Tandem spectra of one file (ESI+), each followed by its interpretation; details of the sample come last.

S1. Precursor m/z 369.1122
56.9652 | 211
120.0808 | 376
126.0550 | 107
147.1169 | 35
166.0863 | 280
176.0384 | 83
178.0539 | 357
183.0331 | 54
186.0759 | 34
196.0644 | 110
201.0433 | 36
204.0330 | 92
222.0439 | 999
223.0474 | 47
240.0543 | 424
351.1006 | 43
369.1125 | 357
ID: Low-mass fragments fit 126.0550 C6H8NO2+, 120.0808 C8H10N+. Formula candidates: C16H21N2O6S+, score 0.19. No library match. tR 0.5 min.

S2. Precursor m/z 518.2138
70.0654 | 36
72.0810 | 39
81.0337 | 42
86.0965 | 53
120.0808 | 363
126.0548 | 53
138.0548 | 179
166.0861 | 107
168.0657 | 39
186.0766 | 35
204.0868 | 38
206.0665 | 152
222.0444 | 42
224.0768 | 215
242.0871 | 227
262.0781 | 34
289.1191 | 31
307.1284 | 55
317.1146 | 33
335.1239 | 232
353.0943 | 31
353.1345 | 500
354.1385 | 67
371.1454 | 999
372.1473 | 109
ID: Low-mass fragments fit 126.0548 C6H8NO2+, 120.0808 C8H10N+, 86.0965 C5H12N+. Formula candidates: C23H37NO10P+, score 0.24. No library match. tR 0.5 min.

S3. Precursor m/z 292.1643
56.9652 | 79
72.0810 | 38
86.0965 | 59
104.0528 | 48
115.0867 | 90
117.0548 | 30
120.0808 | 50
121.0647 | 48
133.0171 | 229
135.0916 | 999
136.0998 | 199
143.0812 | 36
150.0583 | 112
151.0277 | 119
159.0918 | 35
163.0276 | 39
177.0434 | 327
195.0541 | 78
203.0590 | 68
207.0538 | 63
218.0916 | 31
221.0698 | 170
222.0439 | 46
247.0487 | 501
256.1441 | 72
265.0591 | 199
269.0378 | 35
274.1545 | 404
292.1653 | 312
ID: Losses from the precursor: H2O to 274.1545. Low-mass fragments fit 135.0916 C8H11N2+, 120.0808 C8H10N+, 115.0867 C5H11N2O+, 86.0965 C5H12N+. Formula: undetermined. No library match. tR 0.5 min.

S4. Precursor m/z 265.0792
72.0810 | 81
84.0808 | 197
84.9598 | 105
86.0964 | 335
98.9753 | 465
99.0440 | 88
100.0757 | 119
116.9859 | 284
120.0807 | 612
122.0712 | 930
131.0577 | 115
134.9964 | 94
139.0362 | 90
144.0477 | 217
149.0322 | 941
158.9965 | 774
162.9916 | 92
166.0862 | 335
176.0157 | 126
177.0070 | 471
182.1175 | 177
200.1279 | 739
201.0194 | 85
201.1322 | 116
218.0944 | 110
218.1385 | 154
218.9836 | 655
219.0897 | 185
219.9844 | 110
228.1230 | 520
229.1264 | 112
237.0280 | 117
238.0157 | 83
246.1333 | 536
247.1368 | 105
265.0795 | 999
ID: Ion formula probably C10H14N2NaO5+. This ion alone may not settle the call. Much of the strong signal is not assigned to this ion. tR 0.5 min.

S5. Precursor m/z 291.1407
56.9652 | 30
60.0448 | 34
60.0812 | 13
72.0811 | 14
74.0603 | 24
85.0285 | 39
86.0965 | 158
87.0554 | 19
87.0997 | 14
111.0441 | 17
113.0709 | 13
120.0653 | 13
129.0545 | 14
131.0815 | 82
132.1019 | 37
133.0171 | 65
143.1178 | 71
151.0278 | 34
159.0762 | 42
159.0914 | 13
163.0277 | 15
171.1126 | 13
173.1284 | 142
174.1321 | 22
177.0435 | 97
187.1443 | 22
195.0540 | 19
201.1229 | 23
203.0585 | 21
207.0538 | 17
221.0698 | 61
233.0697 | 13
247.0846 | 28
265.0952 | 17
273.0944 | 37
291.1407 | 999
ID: Low-mass fragments fit 159.0762 C6H11N2O3+, 120.0653 C4H10NO3+, 111.0441 C6H7O2+, 87.0554 C3H7N2O+, 86.0965 C5H12N+, 85.0285 C4H5O2+, 74.0603 C3H8NO+, 72.0811 C4H10N+, 60.0812 C3H10N+, 60.0448 C2H6NO+. Formula: undetermined. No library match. tR 0.6 min.

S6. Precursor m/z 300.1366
85.0761 | 524 <C4H9N2+>
88.0215 | 326 <C3H6NS+>
89.0597 | 52
95.0491 | 103 <C6H7O+>
110.0600 | 63 <C6H8NO+>
110.0964 | 35
117.0480 | 999 <C4H9N2S+>
121.0647 | 55 <C8H9O+>
124.0756 | 476 <C7H10NO+>
125.0055 | 294 <C6H5OS+>
129.0479 | 67 <C5H9N2S+>
133.0859 | 35
138.0912 | 71 <C8H12NO+>
153.0368 | 169 <C8H9OS+>
170.0633 | 235 <C8H12NOS+>
211.0899 | 150 <C10H15N2OS+ loss of C3H7NO2>
256.1474 | 107 <C12H22N3OS+ loss of CO2>
258.0643 | 34
276.0750 | 101
282.1331 | 54
ID: Likely formula C13H21N3O3S ([M+H]+, ion C13H22N3O3S+). tR 0.4 min.

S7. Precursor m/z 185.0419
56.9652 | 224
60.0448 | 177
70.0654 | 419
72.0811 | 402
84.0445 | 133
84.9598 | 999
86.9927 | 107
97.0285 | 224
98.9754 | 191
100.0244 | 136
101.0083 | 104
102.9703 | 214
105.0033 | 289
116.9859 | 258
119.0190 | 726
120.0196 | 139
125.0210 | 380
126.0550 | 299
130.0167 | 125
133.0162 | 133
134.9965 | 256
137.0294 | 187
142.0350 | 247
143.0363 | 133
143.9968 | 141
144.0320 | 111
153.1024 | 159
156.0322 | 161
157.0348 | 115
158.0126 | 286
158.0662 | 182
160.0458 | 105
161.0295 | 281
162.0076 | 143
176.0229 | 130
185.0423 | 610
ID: Losses from the precursor: C2H4O2 to 125.0210. Formula: undetermined. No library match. tR 0.3 min.

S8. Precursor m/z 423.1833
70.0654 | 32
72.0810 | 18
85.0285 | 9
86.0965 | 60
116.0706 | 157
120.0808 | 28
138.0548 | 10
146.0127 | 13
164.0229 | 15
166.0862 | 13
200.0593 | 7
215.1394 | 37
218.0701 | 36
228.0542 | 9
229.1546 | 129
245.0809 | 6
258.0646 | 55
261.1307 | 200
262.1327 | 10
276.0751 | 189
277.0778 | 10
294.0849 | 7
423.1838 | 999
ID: Losses from the precursor: C6H10O5 to 261.1307. Low-mass fragments fit 120.0808 C8H10N+, 116.0706 C5H10NO2+, 86.0965 C5H12N+, 72.0810 C4H10N+, 70.0654 C4H8N+. Formula: undetermined. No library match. tR 0.5 min.

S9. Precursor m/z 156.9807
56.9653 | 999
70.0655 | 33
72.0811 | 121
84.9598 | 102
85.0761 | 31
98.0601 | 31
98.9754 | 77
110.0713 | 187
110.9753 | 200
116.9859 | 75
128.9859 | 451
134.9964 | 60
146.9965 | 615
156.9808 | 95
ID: Losses from the precursor: CO to 128.9859, CH2O2 to 110.9753. Formula: undetermined. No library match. tR 0.4 min.

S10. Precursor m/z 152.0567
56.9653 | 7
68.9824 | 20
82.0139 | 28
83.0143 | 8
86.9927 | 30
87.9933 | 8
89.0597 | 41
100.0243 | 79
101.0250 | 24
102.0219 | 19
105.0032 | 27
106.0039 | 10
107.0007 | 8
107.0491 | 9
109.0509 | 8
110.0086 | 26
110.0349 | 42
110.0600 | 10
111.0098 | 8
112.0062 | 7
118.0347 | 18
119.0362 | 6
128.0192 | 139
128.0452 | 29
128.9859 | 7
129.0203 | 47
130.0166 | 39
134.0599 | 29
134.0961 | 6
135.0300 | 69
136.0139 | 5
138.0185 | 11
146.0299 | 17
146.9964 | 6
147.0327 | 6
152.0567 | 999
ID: Composition C5H6N5O+; not identified further. tR 0.4 min.

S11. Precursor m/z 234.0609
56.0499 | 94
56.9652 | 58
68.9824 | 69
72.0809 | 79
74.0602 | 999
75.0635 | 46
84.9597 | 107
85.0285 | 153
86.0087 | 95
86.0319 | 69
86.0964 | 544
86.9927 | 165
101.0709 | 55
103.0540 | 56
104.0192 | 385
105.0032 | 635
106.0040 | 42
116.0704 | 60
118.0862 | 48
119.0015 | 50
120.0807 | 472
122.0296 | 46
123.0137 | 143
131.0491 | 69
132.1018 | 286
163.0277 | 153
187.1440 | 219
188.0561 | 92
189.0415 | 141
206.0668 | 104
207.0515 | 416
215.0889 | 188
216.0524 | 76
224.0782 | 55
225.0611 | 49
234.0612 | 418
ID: Losses from the precursor: CO to 206.0668. Low-mass fragments fit 116.0704 C5H10NO2+, 85.0285 C4H5O2+, 74.0602 C3H8NO+, 72.0809 C4H10N+, 56.0499 C3H6N+. Formula: undetermined. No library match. tR 0.5 min.

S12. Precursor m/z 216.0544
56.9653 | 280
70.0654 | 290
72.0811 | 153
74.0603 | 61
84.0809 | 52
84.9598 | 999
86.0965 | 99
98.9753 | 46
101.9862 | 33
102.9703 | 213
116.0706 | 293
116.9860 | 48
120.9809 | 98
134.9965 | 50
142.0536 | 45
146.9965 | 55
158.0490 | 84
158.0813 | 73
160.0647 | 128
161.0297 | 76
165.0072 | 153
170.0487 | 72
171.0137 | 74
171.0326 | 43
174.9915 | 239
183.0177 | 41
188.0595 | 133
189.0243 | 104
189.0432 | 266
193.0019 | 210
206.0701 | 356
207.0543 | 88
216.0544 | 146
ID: Reads as calcium adduct ion (CaC7H14NO4+). tR 0.3 min.

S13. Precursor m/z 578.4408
61.0290 | 58 <C2H5O2+>
70.0655 | 86 <C4H8N+>
71.0495 | 67 <C4H7O+>
73.0287 | 83 <C3H5O2+>
75.0440 | 97 <C3H7O2+>
81.0335 | 132 <C5H5O+>
84.0444 | 99 <C4H6NO+>
85.0285 | 97 <C4H5O2+>
86.0965 | 436 <C5H12N+>
92.8973 | 64
97.0285 | 87 <C5H5O2+>
117.0544 | 110 <C5H9O3+>
120.0809 | 790 <C8H10N+>
126.0547 | 151 <C6H8NO2+>
128.1070 | 82 <C7H14NO+>
132.1019 | 99 <C6H14NO2+>
137.0459 | 553
138.0548 | 999 <C7H8NO2+>
144.0656 | 127 <C6H10NO3+>
152.0569 | 368
166.0862 | 488 <C9H12NO2+>
168.0653 | 168 <C8H10NO3+>
182.0665 | 90 <C5H12NO6+>
186.0762 | 122 <C8H12NO4+>
188.0686 | 113
204.0868 | 112 <C8H14NO5+>
220.0307 | 91
220.9983 | 116
222.0435 | 104
223.0472 | 99
279.0363 | 121
440.5076 | 81
447.1253 | 129
ID: Ion formula probably C34H60NO6+. tR 0.4 min.

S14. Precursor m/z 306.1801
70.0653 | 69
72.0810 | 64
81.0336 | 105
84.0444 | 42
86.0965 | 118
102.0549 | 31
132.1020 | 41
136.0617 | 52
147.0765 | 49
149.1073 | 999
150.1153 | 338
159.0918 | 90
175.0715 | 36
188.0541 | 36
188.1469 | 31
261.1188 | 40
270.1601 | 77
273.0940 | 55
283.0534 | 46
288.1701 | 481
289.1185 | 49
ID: Losses from the precursor: H2O to 288.1701. Formula candidates: C16H24N3O3+, score 0.88. The first would be C16H23N3O3 as [M+H]+. Assuming C16H24N3O3+: main product ions: 288.1701 C16H22N3O2+, 270.1601 C16H20N3O+, 159.0918 C10H11N2+, 149.1073 C9H13N2+, 147.0765 C5H11N2O3+, 132.1020 C6H14NO2+, 86.0965 C5H12N+, 84.0444 C4H6NO+, 81.0336 C5H5O+, 72.0810 C4H10N+, 70.0653 C4H8N+. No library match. tR 0.6 min.

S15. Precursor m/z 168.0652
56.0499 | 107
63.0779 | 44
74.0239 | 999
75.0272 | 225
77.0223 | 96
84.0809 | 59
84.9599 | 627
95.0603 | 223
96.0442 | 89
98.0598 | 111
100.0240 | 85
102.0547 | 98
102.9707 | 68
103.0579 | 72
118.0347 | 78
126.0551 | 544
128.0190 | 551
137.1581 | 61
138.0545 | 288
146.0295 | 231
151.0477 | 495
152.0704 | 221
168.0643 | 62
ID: Ion formula probably C8H10NO3+. Possibly formed in the source. tR 0.2 min.

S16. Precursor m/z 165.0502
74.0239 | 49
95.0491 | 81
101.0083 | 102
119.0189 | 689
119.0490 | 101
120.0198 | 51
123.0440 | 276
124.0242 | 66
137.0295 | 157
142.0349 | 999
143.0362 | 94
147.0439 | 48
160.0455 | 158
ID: Reads as magnesium adduct ion (MgC6H9N2O2+). tR 0.3 min.

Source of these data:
Organism: Homo sapiens
MS platform: Q Exactive
Study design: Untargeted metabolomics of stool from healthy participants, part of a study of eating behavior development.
Extract: ethanol-water (9:1)
Clinical group: healthy
Method: C18 RP-UHPLC, Q Exactive, positive mode
Material: stool
Study: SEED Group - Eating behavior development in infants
Tags: Metabolomics
